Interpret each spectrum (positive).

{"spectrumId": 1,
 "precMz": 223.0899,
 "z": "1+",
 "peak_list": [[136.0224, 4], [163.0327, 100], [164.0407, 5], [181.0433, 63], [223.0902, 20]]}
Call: Ion formula probably C11H15N2OS+. Retention 0.6 min. Collision energy 40.
Peaks: m/z 163.0327 C8H7N2S+ loss of C3H8O; m/z 181.0433 C8H9N2OS+ loss of C3H6; m/z 223.0902 precursor

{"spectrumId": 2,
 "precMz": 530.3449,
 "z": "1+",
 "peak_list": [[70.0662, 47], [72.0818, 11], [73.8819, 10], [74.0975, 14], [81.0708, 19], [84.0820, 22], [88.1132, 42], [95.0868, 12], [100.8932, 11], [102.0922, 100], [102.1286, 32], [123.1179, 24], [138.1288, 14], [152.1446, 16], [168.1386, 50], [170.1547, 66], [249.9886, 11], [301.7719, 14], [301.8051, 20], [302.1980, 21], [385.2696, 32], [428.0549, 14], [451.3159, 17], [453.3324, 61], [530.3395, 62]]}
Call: Low-mass fragments fit 170.1547 C10H20NO+, 152.1446 C10H18N+, 138.1288 C9H16N+, 123.1179 C9H15+, 102.1286 C6H16N+, 102.0922 C5H12NO+, 81.0708 C6H9+. Retention 0.6 min. Collision energy 40.

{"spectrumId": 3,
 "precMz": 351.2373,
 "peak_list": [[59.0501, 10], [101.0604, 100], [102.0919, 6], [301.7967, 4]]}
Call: C17H35O7+; most likely C17H34O7 as [M+H]+. No structure assigned. Class: Organooxygen compounds. Retention 0.6 min. Collision energy 40.
Peaks: m/z 59.0501 C3H7O+; m/z 101.0604 C5H9O2+

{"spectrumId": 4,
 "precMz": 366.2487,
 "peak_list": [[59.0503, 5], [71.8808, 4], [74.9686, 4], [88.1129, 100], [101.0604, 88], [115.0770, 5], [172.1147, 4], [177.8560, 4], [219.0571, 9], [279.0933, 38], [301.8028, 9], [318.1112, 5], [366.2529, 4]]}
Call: Ion formula probably C17H36NO7+. Another ion of the same compound would help confirm this. The spectrum may be mixed. Retention 0.6 min. Collision energy 40.
Peaks: m/z 59.0503 C3H7O+; m/z 88.1129 C5H14N+; m/z 101.0604 C5H9O2+; m/z 115.0770 C6H11O2+; m/z 366.2529 precursor

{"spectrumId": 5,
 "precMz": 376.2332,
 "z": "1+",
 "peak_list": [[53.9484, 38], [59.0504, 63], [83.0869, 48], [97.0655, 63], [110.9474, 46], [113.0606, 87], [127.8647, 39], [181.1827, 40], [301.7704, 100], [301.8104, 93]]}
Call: Composition C18H34NO7+; not identified further. This scan alone may not settle the call. Retention 0.6 min. Collision energy 40.

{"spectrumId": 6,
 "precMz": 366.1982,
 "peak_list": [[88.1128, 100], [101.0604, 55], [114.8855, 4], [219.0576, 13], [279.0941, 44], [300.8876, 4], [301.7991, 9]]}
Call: Low-mass fragments fit 101.0604 C5H9O2+, 88.1128 C5H14N+. Retention 0.6 min. Collision energy 40.

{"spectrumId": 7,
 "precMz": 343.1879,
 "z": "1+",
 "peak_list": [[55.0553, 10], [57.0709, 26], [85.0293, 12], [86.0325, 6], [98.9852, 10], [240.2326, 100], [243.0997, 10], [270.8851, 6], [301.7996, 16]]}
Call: Ion formula probably C14H32O7P+. Much of the strong signal is not assigned to this ion. The spectrum may be mixed. Retention 0.6 min. Collision energy 40.

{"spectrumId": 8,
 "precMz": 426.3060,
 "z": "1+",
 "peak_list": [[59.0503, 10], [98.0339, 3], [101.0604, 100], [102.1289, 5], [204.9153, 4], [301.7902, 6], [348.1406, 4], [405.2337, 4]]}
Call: C20H44NO8+; most likely C20H40O8 as [M+NH4]+. No structure assigned. Class: Carboxylic acids and derivatives. Retention 0.6 min. Collision energy 40.
Chance of each structure for C20H40O8 [M+NH4]+: CC(=O)OCC(C)OCC(C)OCC(C)OCC(C)OCC(C)OCC(C)O (in silico), p=11%; CC(=O)OC(C)COC(C)COC(C)COC(C)COC(C)COC(C)CO (in silico), p=3%; not listed, p=86%
Peaks: m/z 59.0503 C3H7O+; m/z 101.0604 C5H9O2+

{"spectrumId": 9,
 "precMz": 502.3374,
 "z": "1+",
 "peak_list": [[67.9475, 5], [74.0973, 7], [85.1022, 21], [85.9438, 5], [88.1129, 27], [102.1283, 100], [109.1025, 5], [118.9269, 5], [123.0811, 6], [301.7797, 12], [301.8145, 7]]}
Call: Ranked ion formulas (unconfirmed): C26H48NO8+, score 0.87. Assuming C26H48NO8+: assigned ions: 123.0811 C8H11O+, 109.1025 C8H13+, 102.1283 C6H16N+, 88.1129 C5H14N+, 85.1022 C6H13+, 74.0973 C4H12N+. Retention 0.7 min. Collision energy 40.

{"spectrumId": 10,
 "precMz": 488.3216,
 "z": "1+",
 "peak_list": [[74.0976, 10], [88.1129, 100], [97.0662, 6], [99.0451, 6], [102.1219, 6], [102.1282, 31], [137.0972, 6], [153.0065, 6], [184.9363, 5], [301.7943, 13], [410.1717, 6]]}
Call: Ranked ion formulas (unconfirmed): C25H46NO8+, score 0.75. Assuming C25H46NO8+: main product ions: 137.0972 C9H13O+, 99.0451 C5H7O2+, 97.0662 C6H9O+. Retention 0.7 min. Collision energy 40.

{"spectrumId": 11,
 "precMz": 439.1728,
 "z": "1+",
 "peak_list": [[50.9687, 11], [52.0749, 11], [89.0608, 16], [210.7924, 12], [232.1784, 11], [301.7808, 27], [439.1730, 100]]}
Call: Composition C20H32KO8+; not identified further. Another ion of the same compound would help confirm this. Retention 0.7 min. Collision energy 40.

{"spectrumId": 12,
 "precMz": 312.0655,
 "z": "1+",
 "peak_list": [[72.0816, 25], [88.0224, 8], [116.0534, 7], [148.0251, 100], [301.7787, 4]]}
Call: Ranked ion formulas (unconfirmed): C12H14N3O5S+, score 0.18. Low-mass fragments fit 72.0816 C4H10N+. Retention 0.7 min. Collision energy 40.

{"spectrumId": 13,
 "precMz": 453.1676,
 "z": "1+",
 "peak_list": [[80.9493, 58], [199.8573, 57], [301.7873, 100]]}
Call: Ion formula probably C24H30KO6+. Another ion of the same compound would help confirm this. The spectrum may be mixed. Retention 0.7 min. Collision energy 40.

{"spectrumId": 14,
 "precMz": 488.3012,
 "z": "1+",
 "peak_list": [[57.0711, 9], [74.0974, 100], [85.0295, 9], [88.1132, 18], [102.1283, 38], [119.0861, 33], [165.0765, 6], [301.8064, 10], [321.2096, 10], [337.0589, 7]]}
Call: Ranked ion formulas (unconfirmed): C28H42NO6+, score 0.43. Low-mass fragments fit 119.0861 C9H11+, 102.1283 C6H16N+, 74.0974 C4H12N+. Retention 0.7 min. Collision energy 40.

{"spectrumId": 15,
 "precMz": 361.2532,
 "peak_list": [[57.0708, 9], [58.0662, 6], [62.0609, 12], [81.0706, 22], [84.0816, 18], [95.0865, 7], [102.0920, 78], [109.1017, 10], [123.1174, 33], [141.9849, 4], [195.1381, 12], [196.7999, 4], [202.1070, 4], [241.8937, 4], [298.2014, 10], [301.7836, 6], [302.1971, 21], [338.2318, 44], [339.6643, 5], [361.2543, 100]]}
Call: Low-mass fragments fit 123.1174 C9H15+, 109.1017 C8H13+, 102.0920 C5H12NO+, 95.0865 C7H11+, 84.0816 C5H10N+, 81.0706 C6H9+. Often a marker: 84.0816 (lysine or pipecolate immonium); isomers are possible. Retention 0.8 min. Collision energy 40.

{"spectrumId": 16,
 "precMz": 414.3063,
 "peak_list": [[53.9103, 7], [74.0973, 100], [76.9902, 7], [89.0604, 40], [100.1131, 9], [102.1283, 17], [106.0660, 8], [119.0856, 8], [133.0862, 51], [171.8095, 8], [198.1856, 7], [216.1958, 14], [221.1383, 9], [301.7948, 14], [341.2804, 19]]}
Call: Low-mass fragments fit 106.0660 C7H8N+, 102.1283 C6H16N+, 100.1131 C6H14N+, 89.0604 C4H9O2+, 74.0973 C4H12N+. Often a marker: 89.0604 (polyethylene glycol unit); isomers are possible. The spectrum may be mixed. Retention 0.8 min. Collision energy 40.

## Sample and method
Source: Homo sapiens
Mass spectrometer: Thermo Q Exactive HF hybrid Orbitrap
Strain: A549
Material: A549 cells
Treatment: mock infection (DMEM only)
Time: 4 days
Study: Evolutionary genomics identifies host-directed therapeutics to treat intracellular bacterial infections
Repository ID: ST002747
